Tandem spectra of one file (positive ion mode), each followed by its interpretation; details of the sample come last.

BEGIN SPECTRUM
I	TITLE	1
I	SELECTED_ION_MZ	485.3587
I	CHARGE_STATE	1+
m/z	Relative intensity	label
485.359	100	C26H49N2O6+ precursor
424.306	1	C24H42NO5+ loss of C2H7NO
302.196	10	C15H28NO5+
184.170	3	C11H22NO+
128.107	1
123.117	1	C9H15+
102.091	18	C5H12NO+
END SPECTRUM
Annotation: Likely CC1(C)CC(OC(=O)CCC(=O)OC2CC(C)(C)N(CCO)C(C)(C)C2)CC(C)(C)N1CCO (C26H48N2O6, [M+H]+). Likely class: Piperidines. (p = 0.71). It comes off at 5.4 min.
Candidates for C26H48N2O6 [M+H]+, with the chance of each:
CC1(C)CC(OC(=O)CCC(=O)OC2CC(C)(C)N(CCO)C(C)(C)C2)CC(C)(C)N1CCO (0.71)
CCON1C(C)(C)CC(OC(=O)CCC(=O)OC2CC(C)(C)N(OCC)C(C)(C)C2)CC1(C)C (0.04)
not listed (0.25)

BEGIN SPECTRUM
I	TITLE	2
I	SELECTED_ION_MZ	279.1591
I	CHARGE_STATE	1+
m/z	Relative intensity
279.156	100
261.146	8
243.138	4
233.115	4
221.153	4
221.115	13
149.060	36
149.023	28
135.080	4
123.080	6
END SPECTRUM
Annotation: Losses from the precursor: 2 H2O to 243.138. No formula scored well. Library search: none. It comes off at 5.4 min.

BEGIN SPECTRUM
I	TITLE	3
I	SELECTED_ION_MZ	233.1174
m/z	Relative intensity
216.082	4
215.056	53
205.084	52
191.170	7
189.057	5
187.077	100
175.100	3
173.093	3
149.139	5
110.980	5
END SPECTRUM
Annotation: The ion is C14H17O3+. A better scan would help confirm this. Much of the strong signal is not assigned to this ion. It comes off at 5.4 min.

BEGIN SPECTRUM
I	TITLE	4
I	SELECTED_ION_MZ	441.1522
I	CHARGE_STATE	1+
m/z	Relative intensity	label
441.152	100	C22H26NaO8+ precursor
423.142	62	C22H24NaO7+ loss of H2O
395.145	11	C21H24NaO6+ loss of CH2O2
394.138	7	C21H23NaO6+•
309.170	6
305.100	21	C14H18NaO6+
140.144	9
123.042	9	C5H8NaO2+
119.049	51	C8H7O+
102.091	42
END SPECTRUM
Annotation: Likely formula C22H26O8 ([M+Na]+, ion C22H26NaO8+). (p = 0.86). It comes off at 5.4 min.
Candidates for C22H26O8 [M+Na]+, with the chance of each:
Cc1ccc(C(=O)OCC(O)C(O)C(O)C(O)COC(=O)c2ccc(C)cc2)cc1 (in silico) (0.13)
O=C(Cc1ccccc1)OCC(O)C(O)C(O)C(O)COC(=O)Cc1ccccc1 (0.03)
not listed (0.84)

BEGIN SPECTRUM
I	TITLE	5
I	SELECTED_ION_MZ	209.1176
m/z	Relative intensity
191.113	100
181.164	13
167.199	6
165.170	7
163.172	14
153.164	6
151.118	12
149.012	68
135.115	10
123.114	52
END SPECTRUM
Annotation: The ion is C12H17O3+. A better scan would help confirm this. Much of the strong signal is not assigned to this ion. It comes off at 5.6 min.

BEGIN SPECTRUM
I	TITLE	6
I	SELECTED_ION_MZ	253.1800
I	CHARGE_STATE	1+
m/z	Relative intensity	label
253.177	100	C15H25O3+ precursor
235.169	55	C15H23O2+ loss of H2O
235.133	27
217.160	25	C15H21O+ loss of 2 H2O
195.101	21	C11H15O3+ loss of C4H10
193.159	29	C13H21O+ loss of C2H4O2
140.107	69
125.096	31	C8H13O+
123.080	23	C8H11O+
113.060	24	C6H9O2+
END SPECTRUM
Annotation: Likely formula C15H24O3 ([M+H]+, ion C15H25O3+). (p = 0.90). It comes off at 5.6 min.

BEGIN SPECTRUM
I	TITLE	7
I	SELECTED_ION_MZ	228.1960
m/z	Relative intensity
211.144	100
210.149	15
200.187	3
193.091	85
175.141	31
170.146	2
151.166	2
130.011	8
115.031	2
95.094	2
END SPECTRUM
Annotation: Tentative composition C13H26NO2+. A better scan would help confirm this. Much of the strong signal is not assigned to this ion. It comes off at 5.7 min.

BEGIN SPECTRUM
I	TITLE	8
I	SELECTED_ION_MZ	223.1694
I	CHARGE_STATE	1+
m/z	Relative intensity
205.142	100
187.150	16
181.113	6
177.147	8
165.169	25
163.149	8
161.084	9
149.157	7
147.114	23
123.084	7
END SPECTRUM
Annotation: The ion is C14H23O2+. A better scan would help confirm this. Much of the strong signal is not assigned to this ion. It comes off at 5.8 min.

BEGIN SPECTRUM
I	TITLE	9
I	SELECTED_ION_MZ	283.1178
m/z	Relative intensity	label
283.116	15	C14H19O6+ precursor
265.180	4
265.108	2
247.170	4
239.176	5
223.170	3
137.060	6	C8H9O2+
129.055	3
119.049	100	C8H7O+
111.044	4	C6H7O2+
END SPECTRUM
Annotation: Likely formula C14H18O6 ([M+H]+, ion C14H19O6+). (p = 0.79). It comes off at 5.8 min.

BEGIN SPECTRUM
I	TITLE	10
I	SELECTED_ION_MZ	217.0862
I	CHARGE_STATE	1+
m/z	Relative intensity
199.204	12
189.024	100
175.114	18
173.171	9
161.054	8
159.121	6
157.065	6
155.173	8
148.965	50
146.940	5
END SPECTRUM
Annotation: The ion is C13H13O3+. A better scan would help confirm this. Much of the strong signal is not assigned to this ion. It comes off at 5.9 min.

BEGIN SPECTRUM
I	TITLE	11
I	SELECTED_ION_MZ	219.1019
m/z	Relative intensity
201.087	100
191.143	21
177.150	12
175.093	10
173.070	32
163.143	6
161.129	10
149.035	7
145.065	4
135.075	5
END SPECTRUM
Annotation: The ion is C13H15O3+. A better scan would help confirm this. Much of the strong signal is not assigned to this ion. It comes off at 6.2 min.

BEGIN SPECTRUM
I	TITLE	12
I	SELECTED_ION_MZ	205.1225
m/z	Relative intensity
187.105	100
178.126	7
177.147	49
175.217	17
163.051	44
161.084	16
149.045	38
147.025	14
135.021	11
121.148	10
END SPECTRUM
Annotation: The ion is C13H17O2+. A better scan would help confirm this. Much of the strong signal is not assigned to this ion. It comes off at 6.2 min.

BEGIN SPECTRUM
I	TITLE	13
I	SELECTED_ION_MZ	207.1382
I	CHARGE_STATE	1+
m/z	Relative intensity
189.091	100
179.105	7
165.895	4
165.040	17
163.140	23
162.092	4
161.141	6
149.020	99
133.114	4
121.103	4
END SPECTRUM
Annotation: The ion is C13H19O2+. A better scan would help confirm this. Much of the strong signal is not assigned to this ion. It comes off at 6.3 min.

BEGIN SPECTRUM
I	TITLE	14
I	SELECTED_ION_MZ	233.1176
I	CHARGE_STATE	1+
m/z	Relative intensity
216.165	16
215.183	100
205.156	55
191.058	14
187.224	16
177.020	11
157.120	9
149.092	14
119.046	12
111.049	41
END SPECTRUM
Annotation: The ion is C14H17O3+. A better scan would help confirm this. Much of the strong signal is not assigned to this ion. It comes off at 6.5 min.

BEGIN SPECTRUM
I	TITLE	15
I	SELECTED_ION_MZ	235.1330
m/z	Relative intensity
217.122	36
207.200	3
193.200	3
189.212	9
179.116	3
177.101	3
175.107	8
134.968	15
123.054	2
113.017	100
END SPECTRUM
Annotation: Tentative composition C14H19O3+. Much of the strong signal is not assigned to this ion. It comes off at 6.6 min.

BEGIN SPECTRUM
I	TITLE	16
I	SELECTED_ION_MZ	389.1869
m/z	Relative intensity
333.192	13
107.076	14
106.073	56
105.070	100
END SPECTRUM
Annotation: Small ions: 105.070 C8H9+. Tentative formulas, best first: C24H25N2O3+, score 0.14. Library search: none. It comes off at 6.6 min.

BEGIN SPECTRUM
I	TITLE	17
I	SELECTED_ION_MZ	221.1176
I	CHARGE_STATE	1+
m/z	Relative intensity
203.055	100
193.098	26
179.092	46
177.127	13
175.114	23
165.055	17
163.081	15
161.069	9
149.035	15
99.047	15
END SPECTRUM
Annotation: The ion is C13H17O3+. A better scan would help confirm this. Much of the strong signal is not assigned to this ion. It comes off at 7.0 min.

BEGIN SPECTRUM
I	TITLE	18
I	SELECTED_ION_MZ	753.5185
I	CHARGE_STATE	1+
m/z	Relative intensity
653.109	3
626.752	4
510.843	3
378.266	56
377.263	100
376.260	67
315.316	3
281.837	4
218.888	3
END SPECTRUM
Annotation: Possibly a dimer of the ion at 377.263. Tentative formulas, best first: C41H74N2O8P+, score 0.12. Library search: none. It comes off at 7.6 min.

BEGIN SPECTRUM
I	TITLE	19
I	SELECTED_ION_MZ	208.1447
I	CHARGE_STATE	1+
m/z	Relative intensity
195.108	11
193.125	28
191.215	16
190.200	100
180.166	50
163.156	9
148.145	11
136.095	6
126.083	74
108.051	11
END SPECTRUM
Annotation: The ion is C11H18N3O+. A better scan would help confirm this. Much of the strong signal is not assigned to this ion. It comes off at 7.7 min.

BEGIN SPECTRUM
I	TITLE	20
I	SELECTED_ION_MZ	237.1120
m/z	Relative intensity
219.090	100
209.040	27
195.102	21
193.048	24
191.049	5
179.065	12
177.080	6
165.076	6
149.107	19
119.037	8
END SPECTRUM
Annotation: The ion is C13H17O4+. A better scan would help confirm this. Much of the strong signal is not assigned to this ion. It comes off at 7.7 min.

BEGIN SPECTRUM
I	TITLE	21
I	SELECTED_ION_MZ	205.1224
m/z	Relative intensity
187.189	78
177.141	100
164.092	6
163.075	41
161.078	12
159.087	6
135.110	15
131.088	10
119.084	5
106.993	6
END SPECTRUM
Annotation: The ion is C13H17O2+. A better scan would help confirm this. Much of the strong signal is not assigned to this ion. It comes off at 7.9 min.

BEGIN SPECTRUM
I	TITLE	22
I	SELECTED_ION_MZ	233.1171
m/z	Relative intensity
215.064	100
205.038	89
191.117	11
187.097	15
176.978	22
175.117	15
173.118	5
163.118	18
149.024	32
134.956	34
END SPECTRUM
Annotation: Tentative composition C14H17O3+. A better scan would help confirm this. Much of the strong signal is not assigned to this ion. It comes off at 8.0 min.

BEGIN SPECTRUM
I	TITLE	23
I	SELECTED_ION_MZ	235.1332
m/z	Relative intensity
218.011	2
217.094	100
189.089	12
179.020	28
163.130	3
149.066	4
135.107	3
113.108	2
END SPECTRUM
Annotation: The ion is C14H19O3+. A better scan would help confirm this. Much of the strong signal is not assigned to this ion. It comes off at 8.0 min.

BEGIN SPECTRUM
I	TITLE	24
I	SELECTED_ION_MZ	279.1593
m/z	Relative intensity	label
279.157	100	C16H23O4+ precursor
261.222	12
261.185	19
247.074	13
221.154	8	C14H21O2+ loss of C2H2O2
219.138	8	C14H19O2+ loss of C2H4O2
149.060	14	C9H9O2+
149.024	52	C8H5O3+
137.097	9	C9H13O+
123.117	8	C9H15+
END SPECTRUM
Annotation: Likely formula C16H22O4 ([M+H]+, ion C16H23O4+). Likely class: Benzene and substituted derivatives. (p = 0.83). It comes off at 8.4 min.

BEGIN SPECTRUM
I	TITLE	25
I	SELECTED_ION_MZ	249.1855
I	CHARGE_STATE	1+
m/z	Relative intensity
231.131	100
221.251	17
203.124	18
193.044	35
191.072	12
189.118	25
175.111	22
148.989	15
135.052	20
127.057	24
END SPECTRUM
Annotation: The ion is C16H25O2+. A better scan would help confirm this. Much of the strong signal is not assigned to this ion. It comes off at 8.4 min.

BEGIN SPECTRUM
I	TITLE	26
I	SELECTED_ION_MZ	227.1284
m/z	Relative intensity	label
209.190	11
209.153	13
191.180	100
151.148	74
149.133	34	C11H17+ loss of CH2O4
135.117	29	C10H15+ loss of C2H4O4
123.117	18	C9H15+
121.101	24	C9H13+
109.101	35	C8H13+
95.085	29	C7H11+
END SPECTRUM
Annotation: Likely formula C12H18O4 ([M+H]+, ion C12H19O4+). (p = 0.90). It comes off at 8.4 min.

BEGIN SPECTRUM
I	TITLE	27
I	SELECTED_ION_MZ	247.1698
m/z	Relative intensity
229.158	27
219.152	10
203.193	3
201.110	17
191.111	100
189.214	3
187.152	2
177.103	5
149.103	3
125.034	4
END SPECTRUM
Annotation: The ion is C16H23O2+. A better scan would help confirm this. Much of the strong signal is not assigned to this ion. It comes off at 8.5 min.

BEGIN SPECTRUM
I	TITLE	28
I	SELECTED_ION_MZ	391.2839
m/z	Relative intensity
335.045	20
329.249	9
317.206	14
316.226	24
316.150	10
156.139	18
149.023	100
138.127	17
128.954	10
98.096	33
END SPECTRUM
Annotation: Small ions: 156.139 C9H18NO+, 138.127 C9H16N+, 98.096 C6H12N+. No formula scored well. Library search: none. It comes off at 8.5 min.

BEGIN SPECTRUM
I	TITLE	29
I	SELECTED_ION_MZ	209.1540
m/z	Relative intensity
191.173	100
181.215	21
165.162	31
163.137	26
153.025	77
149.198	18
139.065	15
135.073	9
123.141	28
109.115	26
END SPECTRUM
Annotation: The ion is C13H21O2+. A better scan would help confirm this. Much of the strong signal is not assigned to this ion. It comes off at 8.6 min.

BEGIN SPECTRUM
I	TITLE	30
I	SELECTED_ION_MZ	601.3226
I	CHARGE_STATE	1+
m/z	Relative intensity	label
401.219	6	C20H33O8+
329.160	3
255.160	18	C14H23O4+
201.113	100	C10H17O4+
183.102	46	C10H15O3+
147.065	7	C6H11O4+
129.055	49	C6H9O3+
111.044	49	C6H7O2+
102.091	6
101.060	15	C5H9O2+
END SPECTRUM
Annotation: Likely (AA-BD)3 cyclic, O=C1CCCCC(=O)OCCCCOC(=O)CCCCC(=O)OCCCCOC(=O)CCCCC(=O)OCCCCO1 (C30H48O12, [M+H]+). Likely class: Carboxylic acids and derivatives. (p = 0.81). It comes off at 8.8 min.
Candidates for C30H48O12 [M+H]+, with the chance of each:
(AA-BD)3 cyclic, O=C1CCCCC(=O)OCCCCOC(=O)CCCCC(=O)OCCCCOC(=O)CCCCC(=O)OCCCCO1 (0.81)
not listed (0.19)

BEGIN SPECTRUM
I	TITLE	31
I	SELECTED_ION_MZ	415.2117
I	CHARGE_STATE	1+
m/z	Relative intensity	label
294.813	2
220.878	2
171.220	2
154.812	2
119.086	100	C9H11+
111.044	3
END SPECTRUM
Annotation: Tentative composition C24H31O6+. (p = 0.51). It comes off at 8.9 min.
Candidates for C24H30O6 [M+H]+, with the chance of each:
Dimethyldibenzylidene sorbitol, Cc1ccc(C2OC3COC(c4ccc(C)c(C)c4)OC3C(C(O)CO)O2)cc1C (0.20)
CCc1ccc(C2OC3COC(c4ccc(CC)cc4)OC3C(C(O)CO)O2)cc1 (0.03)
not listed (0.77)

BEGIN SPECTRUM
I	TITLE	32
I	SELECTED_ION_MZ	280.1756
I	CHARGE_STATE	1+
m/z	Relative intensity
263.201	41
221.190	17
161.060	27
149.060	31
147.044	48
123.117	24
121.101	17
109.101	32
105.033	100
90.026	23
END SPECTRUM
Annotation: No formula scored well. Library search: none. It comes off at 9.0 min.

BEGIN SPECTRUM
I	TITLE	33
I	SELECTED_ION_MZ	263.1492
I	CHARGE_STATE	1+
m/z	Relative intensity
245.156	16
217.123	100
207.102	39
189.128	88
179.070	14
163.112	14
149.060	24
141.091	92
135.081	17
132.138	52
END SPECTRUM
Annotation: Small ions: 141.091 C8H13O2+, 132.138 C7H18NO+. No formula scored well. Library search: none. It comes off at 9.1 min.

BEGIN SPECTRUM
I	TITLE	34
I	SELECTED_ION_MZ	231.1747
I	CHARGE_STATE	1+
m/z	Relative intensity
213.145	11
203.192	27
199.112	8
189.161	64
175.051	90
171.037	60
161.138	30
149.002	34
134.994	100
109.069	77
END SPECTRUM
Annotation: The ion is C16H23O+. A better scan would help confirm this. Much of the strong signal is not assigned to this ion. It comes off at 9.3 min.

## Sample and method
Organism: Homo sapiens
Acquired on: LTQ Orbitrap Velos
Preparation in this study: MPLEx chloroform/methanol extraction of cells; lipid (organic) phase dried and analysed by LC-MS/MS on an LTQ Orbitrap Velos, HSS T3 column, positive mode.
Sample: time: 36 h; method: lipidomics LC-MS/MS, positive mode, HSS T3, LTQ Orbitrap Velos; treatment: icMERS-CoV infection; material: primary lung fibroblasts
Title: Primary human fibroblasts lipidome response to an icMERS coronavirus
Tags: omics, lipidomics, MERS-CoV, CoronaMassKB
